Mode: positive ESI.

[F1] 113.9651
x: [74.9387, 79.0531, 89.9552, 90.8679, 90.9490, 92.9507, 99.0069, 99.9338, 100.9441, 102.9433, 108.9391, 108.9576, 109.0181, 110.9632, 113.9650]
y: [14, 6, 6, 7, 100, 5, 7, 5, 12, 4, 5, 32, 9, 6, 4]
Probably not a sample metabolite as such: iron adduct ion, FeC2H4NO+. RT 6.4 min.

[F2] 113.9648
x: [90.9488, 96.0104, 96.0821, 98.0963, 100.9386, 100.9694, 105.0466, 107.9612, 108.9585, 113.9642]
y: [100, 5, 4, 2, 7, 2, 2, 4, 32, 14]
Probably not a sample metabolite as such: iron adduct ion, FeC2H4NO+. This scan alone may not settle the call. RT 7.0 min.

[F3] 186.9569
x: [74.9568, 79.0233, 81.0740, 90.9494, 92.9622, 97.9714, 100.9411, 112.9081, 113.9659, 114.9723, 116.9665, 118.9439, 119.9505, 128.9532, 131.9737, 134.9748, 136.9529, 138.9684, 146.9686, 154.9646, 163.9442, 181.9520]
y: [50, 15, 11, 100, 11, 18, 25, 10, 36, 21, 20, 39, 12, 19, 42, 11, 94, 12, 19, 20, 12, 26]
Likely inorganic or metal-containing ion. This scan alone may not settle the call. RT 6.8 min.

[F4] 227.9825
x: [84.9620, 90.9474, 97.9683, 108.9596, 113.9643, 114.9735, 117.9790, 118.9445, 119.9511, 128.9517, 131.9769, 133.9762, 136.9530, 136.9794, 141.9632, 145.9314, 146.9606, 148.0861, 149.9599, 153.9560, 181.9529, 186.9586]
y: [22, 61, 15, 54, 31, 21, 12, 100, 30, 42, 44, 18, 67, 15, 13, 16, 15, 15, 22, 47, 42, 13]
Likely inorganic or metal-containing ion. RT 6.8 min.

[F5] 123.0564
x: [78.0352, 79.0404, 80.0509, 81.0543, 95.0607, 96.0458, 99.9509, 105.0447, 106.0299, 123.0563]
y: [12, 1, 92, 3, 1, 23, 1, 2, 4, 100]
Likely Nicotinamide, NC(=O)c1cccnc1 (C6H6N2O, [M+H]+). This scan alone may not settle the call. RT 7.0 min.
Chance of each structure for C6H6N2O [M+H]+: Nicotinamide, NC(=O)c1cccnc1 (70%) | other (30%)
Annotated peaks: m/z 123.0563 C6H7N2O+ precursor | m/z 96.0458 C5H6NO+ | m/z 80.0509 C5H6N+ | m/z 78.0352 C5H4N+

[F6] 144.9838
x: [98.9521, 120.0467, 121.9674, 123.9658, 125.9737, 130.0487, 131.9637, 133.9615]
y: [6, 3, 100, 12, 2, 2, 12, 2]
Tentative composition C5H2N2NaS+. This scan alone may not settle the call. Much of the strong signal is not assigned to this ion. RT 6.0 min.

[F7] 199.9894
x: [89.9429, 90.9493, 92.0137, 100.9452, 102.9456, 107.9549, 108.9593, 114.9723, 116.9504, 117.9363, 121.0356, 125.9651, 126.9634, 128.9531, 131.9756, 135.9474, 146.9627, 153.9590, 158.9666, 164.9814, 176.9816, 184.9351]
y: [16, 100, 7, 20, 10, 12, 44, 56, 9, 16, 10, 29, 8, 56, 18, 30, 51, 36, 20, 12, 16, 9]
Likely inorganic or metal-containing ion. RT 6.8 min.

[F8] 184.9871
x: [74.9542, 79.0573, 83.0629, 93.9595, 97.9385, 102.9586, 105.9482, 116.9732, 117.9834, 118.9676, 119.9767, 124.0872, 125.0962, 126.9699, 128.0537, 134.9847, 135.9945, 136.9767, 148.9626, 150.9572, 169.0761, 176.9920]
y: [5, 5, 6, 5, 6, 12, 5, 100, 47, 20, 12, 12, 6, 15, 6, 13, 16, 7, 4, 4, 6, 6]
Likely inorganic or metal-containing ion. RT 6.2 min.

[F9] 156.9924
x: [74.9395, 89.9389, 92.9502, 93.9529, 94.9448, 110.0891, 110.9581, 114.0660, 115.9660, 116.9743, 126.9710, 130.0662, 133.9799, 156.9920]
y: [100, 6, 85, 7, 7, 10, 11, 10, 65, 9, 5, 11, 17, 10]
Likely inorganic or metal-containing ion. RT 6.3 min.

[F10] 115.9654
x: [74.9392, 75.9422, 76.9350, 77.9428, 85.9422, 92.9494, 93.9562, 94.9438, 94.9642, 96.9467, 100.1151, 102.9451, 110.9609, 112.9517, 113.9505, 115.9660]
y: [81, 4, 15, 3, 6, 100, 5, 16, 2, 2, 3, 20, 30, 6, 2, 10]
Likely inorganic or metal-containing ion. RT 6.2 min.

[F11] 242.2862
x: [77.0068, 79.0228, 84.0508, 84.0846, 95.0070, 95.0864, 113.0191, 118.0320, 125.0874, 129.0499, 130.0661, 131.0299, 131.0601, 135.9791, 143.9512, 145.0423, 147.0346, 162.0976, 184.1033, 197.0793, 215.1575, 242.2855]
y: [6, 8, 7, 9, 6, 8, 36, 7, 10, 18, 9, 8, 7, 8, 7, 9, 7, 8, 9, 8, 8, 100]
Tentative composition C16H36N+. This scan alone may not settle the call. RT 6.1 min.

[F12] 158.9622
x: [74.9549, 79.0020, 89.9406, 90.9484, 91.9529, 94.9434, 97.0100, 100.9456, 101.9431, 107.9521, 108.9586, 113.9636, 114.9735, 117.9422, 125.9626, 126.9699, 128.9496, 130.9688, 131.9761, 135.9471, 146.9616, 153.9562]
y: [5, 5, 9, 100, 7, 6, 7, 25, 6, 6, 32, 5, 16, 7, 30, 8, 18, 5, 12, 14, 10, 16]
Likely inorganic or metal-containing ion. RT 6.8 min.

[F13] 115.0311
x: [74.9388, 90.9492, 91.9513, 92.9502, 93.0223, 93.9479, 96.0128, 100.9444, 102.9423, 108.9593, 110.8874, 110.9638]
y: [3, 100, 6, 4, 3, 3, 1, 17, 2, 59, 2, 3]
Likely inorganic or metal-containing ion. RT 6.9 min.

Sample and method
Species: Mus musculus
MS platform: maXis
This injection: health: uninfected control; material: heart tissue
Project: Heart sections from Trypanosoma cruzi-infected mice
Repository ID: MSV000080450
